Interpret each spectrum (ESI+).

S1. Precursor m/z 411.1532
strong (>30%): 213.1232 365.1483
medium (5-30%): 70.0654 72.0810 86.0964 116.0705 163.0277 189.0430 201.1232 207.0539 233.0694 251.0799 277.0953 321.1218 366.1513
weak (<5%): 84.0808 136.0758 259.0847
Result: Mass differences fit CH2O2 to 365.1483. Small ions: 116.0705 C5H10NO2+, 86.0964 C5H12N+, 72.0810 C4H10N+, 70.0654 C4H8N+. Often a marker: 70.0654 (proline immonium); isomers are possible. Retention 2.1 min.

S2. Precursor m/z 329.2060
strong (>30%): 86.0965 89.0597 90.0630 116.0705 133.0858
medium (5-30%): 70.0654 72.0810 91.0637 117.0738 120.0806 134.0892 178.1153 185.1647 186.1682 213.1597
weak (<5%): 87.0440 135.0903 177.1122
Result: Small ions: 120.0806 C8H10N+, 116.0705 C5H10NO2+, 89.0597 C4H9O2+, 86.0965 C5H12N+, 72.0810 C4H10N+, 70.0654 C4H8N+. Often a marker: 89.0597 (polyethylene glycol unit), 86.0965 (leucine or isoleucine immonium); isomers are possible. Retention 2.1 min.

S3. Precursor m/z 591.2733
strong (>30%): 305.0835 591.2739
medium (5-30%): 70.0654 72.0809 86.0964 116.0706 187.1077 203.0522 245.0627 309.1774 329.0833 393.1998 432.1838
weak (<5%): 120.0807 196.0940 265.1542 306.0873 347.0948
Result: Tentative composition C24H44N2NaO13+. (p = 0.51). Retention 2.1 min.

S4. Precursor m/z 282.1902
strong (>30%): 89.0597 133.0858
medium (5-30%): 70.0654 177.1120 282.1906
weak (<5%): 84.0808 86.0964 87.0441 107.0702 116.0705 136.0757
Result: Likely 18-Crown-6, C1COCCOCCOCCOCCOCCO1 (C12H24O6, [M+NH4]+). (p = 0.79). Retention 2.1 min.
Structure candidates for C12H24O6 [M+NH4]+, most likely first: 79% 18-Crown-6, C1COCCOCCOCCOCCOCCO1; 21% not listed

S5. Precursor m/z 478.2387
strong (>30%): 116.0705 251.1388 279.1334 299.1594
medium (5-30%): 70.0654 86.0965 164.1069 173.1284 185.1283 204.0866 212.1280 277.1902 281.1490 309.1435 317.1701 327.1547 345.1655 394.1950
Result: Ion C20H36N3O10+, likely [M+H]+ of C20H35N3O10; structure open. (p = 0.81). Retention 2.1 min.
Structure candidates for C20H35N3O10 [M+H]+, most likely first: 7% CC(C)CC(NC(=O)C(CO)NCC(=O)C(O)C(O)C(O)CO)C(=O)N1CCCC1C(=O)O (in silico); 3% CCC(C)C(NC(=O)C(CO)NCC(=O)C(O)C(O)C(O)CO)C(=O)N1CCCC1C(=O)O (in silico); 90% not listed

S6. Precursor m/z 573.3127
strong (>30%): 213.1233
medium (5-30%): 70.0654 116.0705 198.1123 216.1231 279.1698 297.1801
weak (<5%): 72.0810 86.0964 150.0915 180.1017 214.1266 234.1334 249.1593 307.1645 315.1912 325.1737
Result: Tentative composition C26H45N4O10+. (p = 0.88). Retention 2.1 min.

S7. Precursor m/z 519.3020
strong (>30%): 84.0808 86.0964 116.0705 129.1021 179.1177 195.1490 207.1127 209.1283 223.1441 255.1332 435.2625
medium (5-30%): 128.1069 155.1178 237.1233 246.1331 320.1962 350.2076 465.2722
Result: Ion C23H43N4O9+, likely [M+H]+ of C23H42N4O9; structure open. (p = 0.79). Retention 2.2 min.

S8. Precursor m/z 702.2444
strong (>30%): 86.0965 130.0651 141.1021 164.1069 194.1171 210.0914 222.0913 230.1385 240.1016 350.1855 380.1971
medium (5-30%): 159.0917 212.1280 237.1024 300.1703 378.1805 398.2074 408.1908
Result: Small ions: 164.1069 C10H14NO+, 159.0917 C10H11N2+, 141.1021 C7H13N2O+, 130.0651 C9H8N+, 86.0965 C5H12N+. Often a marker: 159.0917 (tryptophan immonium), 130.0651 (indole methylene), 86.0965 (leucine or isoleucine immonium); isomers are possible. Retention 2.2 min.

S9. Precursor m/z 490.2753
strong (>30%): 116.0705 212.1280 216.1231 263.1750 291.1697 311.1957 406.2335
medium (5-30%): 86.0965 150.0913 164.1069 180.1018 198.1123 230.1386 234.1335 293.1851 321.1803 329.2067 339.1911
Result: Ion C22H40N3O9+, likely [M+H]+ of C22H39N3O9; structure open. This scan alone may not settle the call. (p = 0.82). Retention 2.2 min.

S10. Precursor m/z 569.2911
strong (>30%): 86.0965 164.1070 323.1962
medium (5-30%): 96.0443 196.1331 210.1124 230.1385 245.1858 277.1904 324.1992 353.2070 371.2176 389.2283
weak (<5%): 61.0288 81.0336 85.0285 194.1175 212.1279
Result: Mass differences fit C12H20O10 to 245.1858. Small ions: 164.1070 C10H14NO+, 96.0443 C5H6NO+, 86.0965 C5H12N+. Often a marker: 86.0965 (leucine or isoleucine immonium); isomers are possible. Retention 2.2 min.

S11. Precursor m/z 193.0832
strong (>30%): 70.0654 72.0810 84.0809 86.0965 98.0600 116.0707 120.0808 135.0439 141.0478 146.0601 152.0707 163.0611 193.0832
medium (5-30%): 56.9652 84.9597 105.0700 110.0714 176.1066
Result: Small ions: 152.0707 C8H10NO2+, 120.0808 C8H10N+, 116.0707 C5H10NO2+, 98.0600 C5H8NO+, 86.0965 C5H12N+, 84.0809 C5H10N+, 72.0810 C4H10N+, 70.0654 C4H8N+. Often a marker: 120.0808 (phenylalanine immonium), 86.0965 (leucine or isoleucine immonium), 84.0809 (lysine or pipecolate immonium); isomers are possible. Retention 2.2 min.

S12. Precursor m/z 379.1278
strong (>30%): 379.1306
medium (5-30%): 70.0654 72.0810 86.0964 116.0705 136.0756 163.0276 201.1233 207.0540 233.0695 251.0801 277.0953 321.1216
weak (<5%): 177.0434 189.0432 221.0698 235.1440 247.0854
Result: Reads as metal adduct ion. (p = 0.53). Retention 2.2 min.

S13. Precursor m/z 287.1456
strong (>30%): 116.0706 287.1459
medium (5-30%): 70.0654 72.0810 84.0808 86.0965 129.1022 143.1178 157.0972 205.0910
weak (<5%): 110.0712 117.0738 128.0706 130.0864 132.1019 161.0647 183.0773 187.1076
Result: Tentative formulas, best first: C10H19N6O4+, score 0.16. Small ions: 110.0712 C5H8N3+, 86.0965 C5H12N+, 84.0808 C5H10N+, 72.0810 C4H10N+, 70.0654 C4H8N+. Often a marker: 86.0965 (leucine or isoleucine immonium), 84.0808 (lysine or pipecolate immonium), 70.0654 (proline immonium); isomers are possible. Retention 2.2 min.

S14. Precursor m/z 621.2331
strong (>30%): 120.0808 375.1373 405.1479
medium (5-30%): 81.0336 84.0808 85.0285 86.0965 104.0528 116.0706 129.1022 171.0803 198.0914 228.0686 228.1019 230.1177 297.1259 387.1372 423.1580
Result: Small ions: 129.1022 C6H13N2O+, 120.0808 C8H10N+, 116.0706 C5H10NO2+, 86.0965 C5H12N+, 85.0285 C4H5O2+, 84.0808 C5H10N+, 81.0336 C5H5O+. Often a marker: 120.0808 (phenylalanine immonium); isomers are possible. Retention 2.2 min.

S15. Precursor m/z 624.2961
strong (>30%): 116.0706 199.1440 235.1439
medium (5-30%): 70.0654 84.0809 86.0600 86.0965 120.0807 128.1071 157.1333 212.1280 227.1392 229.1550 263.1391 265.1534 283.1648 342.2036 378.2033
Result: Small ions: 157.1333 C8H17N2O+, 128.1071 C7H14NO+, 120.0807 C8H10N+, 116.0706 C5H10NO2+, 86.0965 C5H12N+, 86.0600 C4H8NO+, 84.0809 C5H10N+, 70.0654 C4H8N+. Often a marker: 86.0965 (leucine or isoleucine immonium), 70.0654 (proline immonium); isomers are possible. Retention 2.2 min.

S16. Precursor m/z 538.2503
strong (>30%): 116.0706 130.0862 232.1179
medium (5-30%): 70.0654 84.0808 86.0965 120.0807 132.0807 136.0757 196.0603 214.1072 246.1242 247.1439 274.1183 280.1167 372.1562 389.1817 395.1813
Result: Small ions: 136.0757 C8H10NO+, 132.0807 C9H10N+, 130.0862 C6H12NO2+, 120.0807 C8H10N+, 116.0706 C5H10NO2+, 86.0965 C5H12N+, 84.0808 C5H10N+, 70.0654 C4H8N+. Often a marker: 120.0807 (phenylalanine immonium), 84.0808 (lysine or pipecolate immonium); isomers are possible. Retention 2.2 min.

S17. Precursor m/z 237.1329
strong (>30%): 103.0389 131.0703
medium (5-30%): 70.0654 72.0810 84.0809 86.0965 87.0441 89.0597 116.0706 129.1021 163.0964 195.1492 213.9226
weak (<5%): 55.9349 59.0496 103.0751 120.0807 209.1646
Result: Small ions: 131.0703 C6H11O3+, 103.0389 C4H7O3+, 89.0597 C4H9O2+, 87.0441 C4H7O2+, 86.0965 C5H12N+, 84.0809 C5H10N+, 72.0810 C4H10N+, 70.0654 C4H8N+. Often a marker: 86.0965 (leucine or isoleucine immonium), 70.0654 (proline immonium); isomers are possible. Retention 2.2 min.

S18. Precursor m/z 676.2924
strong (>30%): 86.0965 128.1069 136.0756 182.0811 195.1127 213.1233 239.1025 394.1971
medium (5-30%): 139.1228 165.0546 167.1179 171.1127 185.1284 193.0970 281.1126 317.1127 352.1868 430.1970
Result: Mass differences fit C12H20O10 to 352.1868. Small ions: 171.1127 C8H15N2O2+, 167.1179 C9H15N2O+, 139.1228 C8H15N2+, 136.0756 C8H10NO+, 128.1069 C7H14NO+, 86.0965 C5H12N+. Often a marker: 136.0756 (tyrosine immonium), 86.0965 (leucine or isoleucine immonium); isomers are possible. Retention 2.3 min.

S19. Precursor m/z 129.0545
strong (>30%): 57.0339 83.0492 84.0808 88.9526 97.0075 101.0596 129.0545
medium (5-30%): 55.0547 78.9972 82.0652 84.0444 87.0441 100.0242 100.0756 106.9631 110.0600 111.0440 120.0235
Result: Mass differences fit H2O to 111.0440, CO to 101.0596, CH2O2 to 83.0492, C2H2O3 to 55.0547. Small ions: 111.0440 C6H7O2+, 101.0596 C5H9O2+, 87.0441 C4H7O2+, 84.0444 C4H6NO+, 83.0492 C5H7O+, 57.0339 C3H5O+, 55.0547 C4H7+. Retention 2.3 min.

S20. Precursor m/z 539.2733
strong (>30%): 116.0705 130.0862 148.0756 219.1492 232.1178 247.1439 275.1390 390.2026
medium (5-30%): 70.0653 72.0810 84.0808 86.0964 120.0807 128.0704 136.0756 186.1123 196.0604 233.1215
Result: Small ions: 136.0756 C8H10NO+, 130.0862 C6H12NO2+, 120.0807 C8H10N+, 116.0705 C5H10NO2+, 86.0964 C5H12N+, 84.0808 C5H10N+, 72.0810 C4H10N+, 70.0653 C4H8N+. Often a marker: 136.0756 (tyrosine immonium), 120.0807 (phenylalanine immonium), 86.0964 (leucine or isoleucine immonium); isomers are possible. Retention 2.3 min.

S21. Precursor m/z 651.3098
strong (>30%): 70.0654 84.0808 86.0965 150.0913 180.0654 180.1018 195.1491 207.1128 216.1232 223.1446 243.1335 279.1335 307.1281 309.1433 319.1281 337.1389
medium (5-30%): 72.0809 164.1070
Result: Tentative composition C28H43N8O10+. This ion alone may not settle the call. (p = 0.60). Retention 2.3 min.

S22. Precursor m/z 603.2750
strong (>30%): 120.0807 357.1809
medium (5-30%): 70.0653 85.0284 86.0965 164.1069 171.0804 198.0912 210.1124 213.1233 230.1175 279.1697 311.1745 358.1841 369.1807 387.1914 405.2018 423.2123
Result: Mass differences fit C12H20O10 to 279.1697. Small ions: 164.1069 C10H14NO+, 120.0807 C8H10N+, 86.0965 C5H12N+, 85.0284 C4H5O2+, 70.0653 C4H8N+. Often a marker: 120.0807 (phenylalanine immonium), 86.0965 (leucine or isoleucine immonium); isomers are possible. Retention 2.3 min.

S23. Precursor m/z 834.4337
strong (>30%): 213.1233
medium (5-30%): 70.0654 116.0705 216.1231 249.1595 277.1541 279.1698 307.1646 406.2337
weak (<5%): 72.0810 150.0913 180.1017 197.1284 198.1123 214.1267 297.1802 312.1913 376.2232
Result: Small ions: 116.0705 C5H10NO2+, 70.0654 C4H8N+. Often a marker: 70.0654 (proline immonium); isomers are possible. Retention 2.3 min.

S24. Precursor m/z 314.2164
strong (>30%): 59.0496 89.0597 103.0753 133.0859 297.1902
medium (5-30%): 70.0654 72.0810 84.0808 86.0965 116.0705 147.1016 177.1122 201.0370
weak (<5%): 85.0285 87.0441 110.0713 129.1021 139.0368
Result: Likely hexaethylene glycol monomethyl ether, COCCOCCOCCOCCOCCOCCO (C13H28O7, [M+NH4]+). Likely class: Organooxygen compounds. (p = 0.77). Retention 2.4 min.
Structure candidates for C13H28O7 [M+NH4]+, most likely first: 77% hexaethylene glycol monomethyl ether, COCCOCCOCCOCCOCCOCCO; 23% not listed

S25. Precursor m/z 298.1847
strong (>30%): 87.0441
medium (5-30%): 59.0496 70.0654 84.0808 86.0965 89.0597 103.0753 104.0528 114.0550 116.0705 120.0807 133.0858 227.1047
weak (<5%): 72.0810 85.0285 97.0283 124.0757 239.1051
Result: Tentative composition C12H28NO7+. This scan alone may not settle the call. (p = 0.75). Retention 2.4 min.

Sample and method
Source: Homo sapiens
Mass spectrometer: Q Exactive
Study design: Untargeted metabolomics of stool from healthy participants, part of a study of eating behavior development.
Method: C18 RP-UHPLC, Q Exactive, positive mode
Clinical group: healthy
Extract: ethanol-water (9:1)
Material: stool
Dataset: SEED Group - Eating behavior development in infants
